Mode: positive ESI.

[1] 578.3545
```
543.3167|33 [C28H47O10+ (H2O + NH3 lost)];
525.3058|44 [C28H45O9+ (2 H2O + NH3 lost)];
401.2181|26 [C20H33O8+];
387.2379|23 [C20H35O7+];
373.2225|42 [C19H33O7+];
369.2278|26 [C20H33O6+];
355.2118|45 [C19H31O6+];
245.1385|36 [C12H21O5+];
227.1282|100 [C12H19O4+];
213.1123|40 [C11H17O4+];
189.1124|86 [C9H17O4+];
175.0967|47 [C8H15O4+];
171.1019|19 [C9H15O3+];
125.0963|99;
111.0805|30 [C7H11O+];
107.0857|23 [C8H11+];
97.1013|59 [C7H13+];
83.0858|57 [C6H11+]
```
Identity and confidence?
Ion formula probably C28H52NO11+. Observed at 297 s.

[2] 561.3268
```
543.3200|35;
525.3073|32 [C28H45O9+ (2 H2O lost)];
401.2178|24 [C20H33O8+];
373.2237|38 [C19H33O7+];
369.2294|22;
355.2125|36 [C19H31O6+];
245.1377|26 [C12H21O5+];
227.1280|80 [C12H19O4+];
213.1118|36 [C11H17O4+];
189.1123|78 [C9H17O4+];
175.0971|41 [C8H15O4+];
153.0909|22 [C9H13O2+];
125.0963|100;
111.0805|43 [C7H11O+];
107.0858|30 [C8H11+];
97.1014|71 [C7H13+];
93.0701|26 [C7H9+];
83.0858|73 [C6H11+]
```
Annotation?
Ion formula probably C28H49O11+. Observed at 298 s.

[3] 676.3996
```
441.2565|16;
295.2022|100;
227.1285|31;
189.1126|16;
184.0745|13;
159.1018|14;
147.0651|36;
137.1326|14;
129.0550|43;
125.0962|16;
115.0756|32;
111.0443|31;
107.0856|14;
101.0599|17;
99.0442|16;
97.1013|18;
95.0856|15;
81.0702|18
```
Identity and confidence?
By mass alone: 159.1018 C8H15O3+, 137.1326 C10H17+, 129.0550 C6H9O3+, 115.0756 C6H11O2+, 111.0443 C6H7O2+, 107.0856 C8H11+, 101.0599 C5H9O2+, 99.0442 C5H7O2+, 97.1013 C7H13+, 95.0856 C7H11+, 81.0702 C6H9+. Observed at 297 s.

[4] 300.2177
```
263.0800|28;
245.0706|57;
231.0556|34;
200.0704|26;
149.0962|100 [C10H13O+];
146.1054|18;
145.1012|28 [C11H13+];
125.0958|23;
121.0646|30 [C8H9O+];
119.0859|20 [C9H11+];
111.0806|21 [C7H11O+];
109.1014|23 [C8H13+];
99.0808|21 [C6H11O+];
97.1012|26 [C7H13+];
95.0856|38 [C7H11+];
93.0702|20 [C7H9+];
83.0858|41 [C6H11+];
81.0702|20 [C6H9+]
```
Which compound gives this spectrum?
Ion formula probably C16H30NO4+. Another ion of the same compound would help confirm this. Observed at 297 s.

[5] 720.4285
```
401.2176|23 [C20H33O8+];
347.1709|9 [C16H27O8+];
329.1599|27 [C16H25O7+];
295.2021|19 [C16H27N2O3+];
285.1812|23 [C14H25N2O4+];
267.1707|17 [C14H23N2O3+];
242.1754|15 [C13H24NO3+];
201.1123|100 [C10H17O4+];
183.1018|17 [C10H15O3+];
180.1385|34 [C11H18NO+];
173.0812|10 [C8H13O4+];
147.0654|43 [C6H11O4+];
137.1327|19 [C10H17+];
129.0547|64 [C6H9O3+];
118.0500|26 [C4H8NO3+];
111.0442|38 [C6H7O2+];
101.0599|18 [C5H9O2+];
88.0395|14 [C3H6NO2+]
```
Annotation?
Ion formula probably C34H62N3O13+. Observed at 299 s.

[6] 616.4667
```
599.4360|3;
233.1753|13 [C12H25O4+];
175.1332|36 [C9H19O3+];
133.1013|3;
125.0965|6;
123.0806|3;
119.0858|3;
117.0912|100 [C6H13O2+];
115.0755|13 [C6H11O2+];
107.0856|5 [C8H11+];
101.0963|4;
101.0600|3;
99.0806|5 [C6H11O+];
99.0441|5 [C5H7O2+];
97.0649|4;
95.0856|4 [C7H11+];
95.0493|3;
81.0701|5 [C6H9+]
```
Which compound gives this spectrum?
[M+NH4]+ of C30H62O11; best candidate, uncertain: PPG (10), CC(O)COC(C)COC(C)COC(C)COC(C)COC(C)COC(C)COC(C)COC(C)COC(C)CO. Observed at 296 s.
Chance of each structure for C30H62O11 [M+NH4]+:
- PPG (10), CC(O)COC(C)COC(C)COC(C)COC(C)COC(C)COC(C)COC(C)COC(C)COC(C)CO: 0.68
- CC(O)COC(C)COC(C)COC(C)COC(C)COCC(C)OCC(C)OCC(C)OCC(C)OCC(C)O: 0.07
- something else: 0.25

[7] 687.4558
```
403.2807|8 [C20H39N2O6+];
341.2439|13 [C18H33N2O4+];
285.1813|100 [C14H25N2O4+];
267.1709|4;
242.1754|29 [C13H24NO3+];
224.1646|3;
223.1447|6 [C12H19N2O2+];
198.1493|3;
180.1385|45 [C11H18NO+];
137.1326|25 [C10H17+];
119.1068|9 [C6H15O2+];
118.0500|36 [C4H8NO3+];
106.0500|17 [C3H8NO3+];
101.0963|7 [C6H13O+];
95.0856|3;
88.0395|21 [C3H6NO2+];
83.0858|10 [C6H11+];
81.0701|4
```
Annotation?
Ion C34H63N4O10+, likely [M+H]+ of C34H62N4O10; structure open. Class: Carboxylic acids and derivatives. Observed at 296 s.
Chance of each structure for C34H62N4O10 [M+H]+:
- CC1(C)CC(NC(=O)OCCCCCCOC(=O)NC2CC(C)(C)CC(C)(CNC(=O)OCCO)C2)CC(C)(CNC(=O)OCCO)C1 (in silico): 0.15
- CC1(C)CC(NC(=O)OCCO)CC(C)(CNC(=O)OCCCCCCOC(=O)NCC2(C)CC(NC(=O)OCCO)CC(C)(C)C2)C1 (in silico): 0.03
- something else: 0.82

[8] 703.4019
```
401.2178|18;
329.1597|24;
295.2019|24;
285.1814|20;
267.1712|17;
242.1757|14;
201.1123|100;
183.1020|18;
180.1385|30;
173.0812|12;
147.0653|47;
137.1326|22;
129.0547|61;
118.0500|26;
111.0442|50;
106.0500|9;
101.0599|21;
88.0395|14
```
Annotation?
Ranked ion formulas (unconfirmed): C34H59N2O13+ 0.38. By mass alone: 173.0812 C8H13O4+, 137.1326 C10H17+, 129.0547 C6H9O3+, 118.0500 C4H8NO3+, 111.0442 C6H7O2+, 106.0500 C3H8NO3+, 101.0599 C5H9O2+, 88.0395 C3H6NO2+. Observed at 299 s.

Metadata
Species named by the depositors: Homo sapiens
Mass spectrometer: Q Exactive
Extract: ethanol
Setting: house
Material: surface swab
Study: Homechem LCMS data
